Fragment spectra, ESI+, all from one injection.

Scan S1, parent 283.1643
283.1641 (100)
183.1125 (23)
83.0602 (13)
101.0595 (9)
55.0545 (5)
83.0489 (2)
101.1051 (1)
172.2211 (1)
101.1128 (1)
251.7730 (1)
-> Tentative composition C14H23N2O4+. Estimated probability 0.62. Eluted at 58 s.
Structure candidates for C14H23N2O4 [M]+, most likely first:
Cc1n(CCCCC(=O)O)cc[n+]1CCCCC(=O)O (in silico), p=0.16
not listed, p=0.84
Peak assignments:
283.1641 C14H23N2O4+ (precursor)
183.1125 C9H15N2O2+ loss of C5H8O2
101.0595 C5H9O2+ loss of C9H14N2O2
83.0602 C4H7N2+
83.0489 C5H7O+
55.0545 C4H7+

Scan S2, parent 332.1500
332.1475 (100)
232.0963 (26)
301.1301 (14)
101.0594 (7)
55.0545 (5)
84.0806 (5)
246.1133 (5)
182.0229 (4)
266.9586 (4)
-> By mass alone: 101.0594 C5H9O2+, 84.0806 C5H10N+, 55.0545 C4H7+. Often a marker: 84.0806 (lysine or pipecolate immonium); isomers are possible. Eluted at 32 s.

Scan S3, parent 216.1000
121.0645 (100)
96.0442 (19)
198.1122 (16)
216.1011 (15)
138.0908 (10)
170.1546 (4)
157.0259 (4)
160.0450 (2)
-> C13H14NO2+; most likely C13H13NO2 as [M+H]+. No structure assigned. Estimated probability 0.86. Eluted at 41 s.
Peak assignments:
216.1011 C13H14NO2+ (precursor)
121.0645 C8H9O+ loss of C5H5NO
96.0442 C5H6NO+ loss of C8H8O

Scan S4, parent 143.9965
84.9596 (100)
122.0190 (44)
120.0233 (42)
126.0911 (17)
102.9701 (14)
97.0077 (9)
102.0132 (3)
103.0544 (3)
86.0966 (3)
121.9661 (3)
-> Likely inorganic or metal-containing ion. A better scan would help confirm this. Estimated probability 0.78. Eluted at 41 s.

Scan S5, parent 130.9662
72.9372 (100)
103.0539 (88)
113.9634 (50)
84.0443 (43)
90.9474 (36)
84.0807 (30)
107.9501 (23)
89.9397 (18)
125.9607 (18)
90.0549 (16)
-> Likely inorganic or metal-containing ion. Estimated probability 0.80. Eluted at 32 s.

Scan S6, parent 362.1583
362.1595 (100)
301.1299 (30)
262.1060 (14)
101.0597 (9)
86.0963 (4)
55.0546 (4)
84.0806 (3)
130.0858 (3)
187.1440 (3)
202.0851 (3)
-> By mass alone: 130.0858 C6H12NO2+, 101.0597 C5H9O2+, 86.0963 C5H12N+, 84.0806 C5H10N+, 55.0546 C4H7+. Eluted at 28 s.

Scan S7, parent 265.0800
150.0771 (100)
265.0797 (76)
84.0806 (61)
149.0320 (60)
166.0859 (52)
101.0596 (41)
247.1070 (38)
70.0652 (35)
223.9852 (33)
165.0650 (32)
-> The ion is C10H14N2NaO5+. Likely class: Pyrimidine nucleosides. Estimated probability 0.96. Eluted at 30 s.
Peak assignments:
265.0797 C10H14N2NaO5+ (precursor)
166.0859 C9H12NO2+ loss of CH2NNaO3
165.0650 C8H9N2O2+ loss of C2H5NaO3
149.0320 C5H6N2NaO2+ loss of C5H8O3
101.0596 C5H9O2+ loss of C5H5N2NaO3
84.0806 C5H10N+ loss of C5H4NNaO5
70.0652 C4H8N+ loss of C6H6NNaO5

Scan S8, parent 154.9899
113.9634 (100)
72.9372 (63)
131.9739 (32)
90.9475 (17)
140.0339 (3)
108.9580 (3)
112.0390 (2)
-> Likely inorganic or metal-containing ion. Estimated probability 0.80. Eluted at 58 s.

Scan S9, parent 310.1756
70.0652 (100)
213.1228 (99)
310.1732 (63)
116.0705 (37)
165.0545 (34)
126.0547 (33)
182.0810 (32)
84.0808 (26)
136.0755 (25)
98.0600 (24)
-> Candidate ion formulas, none certain: C15H24N3O4+ 0.65. If right, neutral C15H23N3O4, [M+H]+. Assuming C15H24N3O4+: fragments: 213.1228 C10H17N2O3+, 182.0810 C9H12NO3+, 165.0545 C9H9O3+, 136.0755 C8H10NO+, 126.0547 C6H8NO2+, 116.0705 C5H10NO2+, 98.0600 C5H8NO+, 84.0808 C5H10N+, 70.0652 C4H8N+. Eluted at 32 s.

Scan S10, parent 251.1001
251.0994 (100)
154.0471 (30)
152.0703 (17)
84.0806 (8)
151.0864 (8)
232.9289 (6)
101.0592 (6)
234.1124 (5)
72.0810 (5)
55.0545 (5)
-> Tentative composition C10H16N2NaO4+. Estimated probability 0.50. Eluted at 33 s.
Peak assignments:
251.0994 C10H16N2NaO4+ (precursor)
154.0471 C5H9NNaO3+ loss of C5H7NO
152.0703 C8H10NO2+ loss of C2H6NNaO2
151.0864 C8H11N2O+ loss of C2H5NaO3
101.0592 C5H9O2+ loss of C5H7N2NaO2
84.0806 C5H10N+ loss of C5H6NNaO4
72.0810 C4H10N+ loss of C6H6NNaO4
55.0545 C4H7+ loss of C6H9N2NaO4

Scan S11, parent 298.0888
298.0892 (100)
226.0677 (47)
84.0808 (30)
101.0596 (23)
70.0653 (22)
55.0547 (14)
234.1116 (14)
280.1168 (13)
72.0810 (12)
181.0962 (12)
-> Tentative composition C11H17NNaO7+. Estimated probability 0.73. Eluted at 29 s.
Structure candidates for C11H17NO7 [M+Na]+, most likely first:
CC(O)=NC1C2OCC(O2)C(O)C1OC(C)C(=O)O, p=0.14
not listed, p=0.86
Peak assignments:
298.0892 C11H17NNaO7+ (precursor)
226.0677 C8H13NNaO5+ loss of C3H4O2
101.0596 C5H9O2+ loss of C6H8NNaO5
84.0808 C5H10N+
72.0810 C4H10N+
70.0653 C4H8N+
55.0547 C4H7+

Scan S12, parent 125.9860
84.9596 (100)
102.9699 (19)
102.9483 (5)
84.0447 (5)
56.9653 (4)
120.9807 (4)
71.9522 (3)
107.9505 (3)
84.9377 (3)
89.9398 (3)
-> Reads as calcium adduct ion (CaC3H4NO2+). Estimated probability 0.65. Eluted at 38 s.

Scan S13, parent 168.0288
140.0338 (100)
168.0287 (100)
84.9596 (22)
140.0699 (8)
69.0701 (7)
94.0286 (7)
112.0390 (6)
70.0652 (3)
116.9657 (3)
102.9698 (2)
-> Tentatively 2,6-Pyridinedicarboxylic acid, O=C(O)c1cccc(C(=O)O)n1 or a related isomer (C7H5NO4, [M+H]+). Likely class: Pyridines and derivatives. Estimated probability 0.54. Eluted at 39 s.
Structure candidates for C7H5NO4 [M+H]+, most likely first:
2,6-Pyridinedicarboxylic acid, O=C(O)c1cccc(C(=O)O)n1, p=0.49
Lutidinic acid, O=C(O)c1ccnc(C(=O)O)c1, p=0.06
6-formyl-4-oxo-1H-pyridine-2-carboxylic acid, O=Cc1cc(=O)cc(C(=O)O)[nH]1, p=0.03
6-formyl-5-hydroxypyridine-2-carboxylic acid, O=Cc1nc(C(=O)O)ccc1O, p=0.03
not listed, p=0.39
Peak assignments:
168.0287 C7H6NO4+ (precursor)
140.0338 C6H6NO3+ loss of CO
112.0390 C5H6NO2+ loss of C2O2
94.0286 C5H4NO+ loss of C2H2O3

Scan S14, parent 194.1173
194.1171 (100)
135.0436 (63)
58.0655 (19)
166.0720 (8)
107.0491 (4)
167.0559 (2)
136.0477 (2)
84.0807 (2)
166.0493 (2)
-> [M]+ of C11H16NO2; best candidate, uncertain: (4-carboxyphenyl)methyl-trimethylazanium, C[N+](C)(C)Cc1ccc(C(=O)O)cc1. Estimated probability 0.57. Eluted at 29 s.
Structure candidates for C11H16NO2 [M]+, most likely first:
(4-carboxyphenyl)methyl-trimethylazanium, C[N+](C)(C)Cc1ccc(C(=O)O)cc1, p=0.57
(3-carboxyphenyl)methyl-trimethylazanium, C[N+](C)(C)Cc1cccc(C(=O)O)c1, p=0.06
not listed, p=0.37
Peak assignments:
194.1171 C11H16NO2+ (precursor)
135.0436 C8H7O2+ loss of C3H9N
107.0491 C7H7O+ loss of C4H9NO
58.0655 C3H8N+ loss of C8H8O2

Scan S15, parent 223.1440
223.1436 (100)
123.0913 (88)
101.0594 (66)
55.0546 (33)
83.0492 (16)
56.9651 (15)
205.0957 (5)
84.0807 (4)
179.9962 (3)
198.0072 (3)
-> Tentative composition C12H19N2O2+. Estimated probability 0.84. Eluted at 31 s.
Peak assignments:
223.1436 C12H19N2O2+ (precursor)
123.0913 C7H11N2+ loss of C5H8O2
101.0594 C5H9O2+ loss of C7H10N2
84.0807 C5H10N+ loss of C7H9NO2
83.0492 C5H7O+ loss of C7H12N2O
55.0546 C4H7+ loss of C8H12N2O2

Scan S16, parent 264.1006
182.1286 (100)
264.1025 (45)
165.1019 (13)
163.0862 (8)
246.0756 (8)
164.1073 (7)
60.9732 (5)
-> Candidate ion formulas, none certain: C9H18N3O4S+ 0.54. Assuming C9H18N3O4S+: fragments: 182.1286 C9H16N3O+, 165.1019 C9H13N2O+, 163.0862 C9H11N2O+, 60.9732 CHOS+. Eluted at 38 s.

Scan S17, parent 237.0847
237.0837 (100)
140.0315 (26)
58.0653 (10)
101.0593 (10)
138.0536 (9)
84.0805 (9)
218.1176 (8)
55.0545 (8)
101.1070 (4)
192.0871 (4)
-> Tentative composition C9H14N2NaO4+. Likely class: Carboxylic acids and derivatives. Estimated probability 0.70. Eluted at 27 s.
Peak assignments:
237.0837 C9H14N2NaO4+ (precursor)
140.0315 C4H7NNaO3+ loss of C5H7NO
101.1070 C5H13N2+ loss of C4HNaO4
101.0593 C5H9O2+ loss of C4H5N2NaO2
84.0805 C5H10N+ loss of C4H4NNaO4
58.0653 C3H8N+ loss of C6H6NNaO4
55.0545 C4H7+ loss of C5H7N2NaO4

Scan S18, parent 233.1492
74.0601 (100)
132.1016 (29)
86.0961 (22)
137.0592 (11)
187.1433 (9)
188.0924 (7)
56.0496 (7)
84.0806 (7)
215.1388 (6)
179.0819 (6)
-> C10H21N2O4+; most likely C10H20N2O4 as [M+H]+. No structure assigned. Likely class: Carboxylic acids and derivatives. Estimated probability 0.97. Eluted at 36 s.
Structure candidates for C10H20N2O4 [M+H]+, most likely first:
Threonylleucine, CC(C)CC(NC(=O)C(N)C(C)O)C(=O)O, p=0.30
Thr-Ile, CCC(C)C(NC(=O)C(N)C(C)O)C(=O)O, p=0.10
not listed, p=0.60
Peak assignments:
215.1388 C10H19N2O3+ loss of H2O
187.1433 C9H19N2O2+ loss of CH2O2
137.0592 C8H9O2+ loss of C2H12N2O2
132.1016 C6H14NO2+ loss of C4H7NO2
86.0961 C5H12N+ loss of C5H9NO4
84.0806 C5H10N+ loss of C5H11NO4
74.0601 C3H8NO+ loss of C7H13NO3
56.0496 C3H6N+ loss of C7H15NO4

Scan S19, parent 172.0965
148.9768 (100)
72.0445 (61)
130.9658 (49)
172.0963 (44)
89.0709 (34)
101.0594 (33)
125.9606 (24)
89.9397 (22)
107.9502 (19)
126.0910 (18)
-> Tentative composition C8H14NO3+. This ion alone may not settle the call. Some main peaks are unassigned, so the spectrum may be mixed. Eluted at 33 s.

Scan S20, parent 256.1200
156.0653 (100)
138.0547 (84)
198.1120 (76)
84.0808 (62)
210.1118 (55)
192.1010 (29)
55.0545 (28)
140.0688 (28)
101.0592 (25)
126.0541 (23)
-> By mass alone: 84.0808 C5H10N+, 55.0545 C4H7+. Often a marker: 84.0808 (lysine or pipecolate immonium); isomers are possible. Eluted at 31 s.

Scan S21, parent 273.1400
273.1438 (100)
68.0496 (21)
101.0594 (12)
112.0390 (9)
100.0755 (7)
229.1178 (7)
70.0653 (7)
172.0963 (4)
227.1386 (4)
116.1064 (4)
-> By mass alone: 116.1064 C6H14NO+, 101.0594 C5H9O2+, 100.0755 C5H10NO+, 70.0653 C4H8N+, 68.0496 C4H6N+. Often a marker: 70.0653 (proline immonium); isomers are possible. Eluted at 29 s.

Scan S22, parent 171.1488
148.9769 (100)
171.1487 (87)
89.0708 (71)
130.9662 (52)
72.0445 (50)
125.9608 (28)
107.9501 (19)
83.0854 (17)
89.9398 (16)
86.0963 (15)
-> Tentative composition C9H19N2O+. Eluted at 35 s.

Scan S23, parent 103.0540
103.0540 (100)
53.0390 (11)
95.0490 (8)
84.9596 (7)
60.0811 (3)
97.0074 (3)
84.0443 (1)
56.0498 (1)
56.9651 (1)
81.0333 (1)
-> The ion is C8H7+. A better scan would help confirm this. Eluted at 30 s.

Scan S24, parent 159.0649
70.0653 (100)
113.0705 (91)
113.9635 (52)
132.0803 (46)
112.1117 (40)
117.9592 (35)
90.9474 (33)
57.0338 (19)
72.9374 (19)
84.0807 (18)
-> By mass alone: 113.0705 C5H9N2O+, 57.0338 C3H5O+. Eluted at 31 s.

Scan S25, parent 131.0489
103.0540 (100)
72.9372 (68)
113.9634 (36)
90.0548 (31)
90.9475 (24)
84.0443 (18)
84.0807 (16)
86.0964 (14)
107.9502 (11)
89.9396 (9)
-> Losses from the precursor: CO to 103.0540. By mass alone: 103.0540 C8H7+, 84.0807 C5H10N+. Often a marker: 84.0807 (lysine or pipecolate immonium); isomers are possible. Eluted at 30 s.

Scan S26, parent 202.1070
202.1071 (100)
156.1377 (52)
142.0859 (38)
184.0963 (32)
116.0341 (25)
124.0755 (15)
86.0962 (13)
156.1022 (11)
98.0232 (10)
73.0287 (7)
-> Likely pantothenic acid, CC(C)(CO)C(O)C(=O)NCCC(=O)O (C9H17NO5, [M+H-H2O]+). Likely class: Organooxygen compounds. Estimated probability 0.81. Eluted at 36 s.
Structure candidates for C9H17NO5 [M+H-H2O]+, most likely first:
pantothenic acid, CC(C)(CO)C(O)C(=O)NCCC(=O)O, p=0.81
not listed, p=0.19
Peak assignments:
202.1071 C9H16NO4+ (precursor)
184.0963 C9H14NO3+ loss of H2O
156.1022 C8H14NO2+ loss of CH2O2
142.0859 C7H12NO2+ loss of C2H4O2
124.0755 C7H10NO+ loss of C2H6O3
116.0341 C4H6NO3+ (*C(=O)NCCC(=O)O)
98.0232 C4H4NO2+ loss of C5H12O2
86.0962 C5H12N+ loss of C4H4O4
73.0287 C3H5O2+ loss of C6H11NO2

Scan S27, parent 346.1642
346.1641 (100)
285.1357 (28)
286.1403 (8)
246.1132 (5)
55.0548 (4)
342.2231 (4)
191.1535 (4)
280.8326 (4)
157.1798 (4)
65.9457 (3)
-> Tentative composition C19H24NO5+. Estimated probability 0.71. Eluted at 59 s.
Structure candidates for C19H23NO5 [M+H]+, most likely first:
CCCN1C(=O)C(=Cc2cccc(OC)c2OC)C(C(=O)OC)=C1C, p=0.22
CCCN1C(=O)C(=Cc2ccc(OC)c(OC)c2)C(C(=O)OC)=C1C, p=0.11
not listed, p=0.67
Peak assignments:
346.1641 C19H24NO5+ (precursor)
285.1357 C17H19NO3+•
55.0548 C4H7+

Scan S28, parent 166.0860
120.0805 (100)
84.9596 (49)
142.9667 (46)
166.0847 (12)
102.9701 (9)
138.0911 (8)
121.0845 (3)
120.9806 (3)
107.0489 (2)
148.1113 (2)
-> Likely Phenylalanine, NC(Cc1ccccc1)C(=O)O (C9H11NO2, [M+H]+). Likely class: Carboxylic acids and derivatives. Estimated probability 0.85. Eluted at 39 s.
Structure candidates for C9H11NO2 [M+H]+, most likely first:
Phenylalanine, NC(Cc1ccccc1)C(=O)O, p=0.85
not listed, p=0.15
Peak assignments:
166.0847 C9H12NO2+ (precursor)
138.0911 C8H12NO+ loss of CO
120.0805 C8H10N+ phenylalanine immonium

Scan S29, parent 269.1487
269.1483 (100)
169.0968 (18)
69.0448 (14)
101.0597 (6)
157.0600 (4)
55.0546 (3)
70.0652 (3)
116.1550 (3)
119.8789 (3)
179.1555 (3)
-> Tentative composition C13H21N2O4+. A better scan would help confirm this. Estimated probability 0.79. Eluted at 36 s.
Structure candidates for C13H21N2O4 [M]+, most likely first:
O=C(O)CCCCn1cc[n+](CCCCC(=O)O)c1 (in silico), p=0.10
not listed, p=0.90
Peak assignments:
269.1483 C13H21N2O4+ (precursor)
169.0968 C8H13N2O2+ loss of C5H8O2
157.0600 C6H9N2O3+ loss of C7H12O
101.0597 C5H9O2+ loss of C8H12N2O2
70.0652 C4H8N+ loss of C9H13NO4
69.0448 C3H5N2+
55.0546 C4H7+

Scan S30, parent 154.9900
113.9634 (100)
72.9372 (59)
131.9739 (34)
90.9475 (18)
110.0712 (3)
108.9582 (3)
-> Likely inorganic or metal-containing ion. Estimated probability 0.80. Eluted at 35 s.

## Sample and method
Organism or sample type: Rattus
Mass spectrometer: Q Exactive
Preparation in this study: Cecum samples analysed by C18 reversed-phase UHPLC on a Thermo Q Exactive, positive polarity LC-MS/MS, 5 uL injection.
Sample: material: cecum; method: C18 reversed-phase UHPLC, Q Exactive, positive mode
Data set: SEED - Rat Cecum
Keywords: SEED, CMI, rat, cecum
